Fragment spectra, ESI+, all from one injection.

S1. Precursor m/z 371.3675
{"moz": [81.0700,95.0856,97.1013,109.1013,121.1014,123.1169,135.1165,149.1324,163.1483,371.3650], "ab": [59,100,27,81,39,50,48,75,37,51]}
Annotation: Tentative formulas, best first: C27H47+ (100% of fragment height). If C27H47+: assigned ions: 163.1483 C12H19+, 149.1324 C11H17+, 135.1165 C10H15+, 123.1169 C9H15+, 121.1014 C9H13+, 109.1013 C8H13+, 97.1013 C7H13+, 95.0856 C7H11+, 81.0700 C6H9+. Retention 0.2 min.

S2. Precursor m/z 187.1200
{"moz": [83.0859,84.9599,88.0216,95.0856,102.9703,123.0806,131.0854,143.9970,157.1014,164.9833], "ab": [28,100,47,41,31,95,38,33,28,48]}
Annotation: Low-mass fragments fit 95.0856 C7H11+, 83.0859 C6H11+. Retention 3.5 min.

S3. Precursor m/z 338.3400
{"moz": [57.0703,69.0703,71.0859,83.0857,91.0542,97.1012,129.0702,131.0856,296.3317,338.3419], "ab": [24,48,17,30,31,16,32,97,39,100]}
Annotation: Low-mass fragments fit 131.0856 C10H11+, 129.0702 C10H9+, 97.1012 C7H13+, 91.0542 C7H7+, 83.0857 C6H11+, 71.0859 C5H11+, 69.0703 C5H9+, 57.0703 C4H9+. Retention 5.2 min.

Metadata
Source: Homo sapiens
Acquired on: Q Exactive
Run type: standard
Material: standard mix of compounds
Method: C18 positive ESI, Q Exactive
Project: Amerindians UrbanizationGradient
Keywords: feces, urine, skin, urban
MassIVE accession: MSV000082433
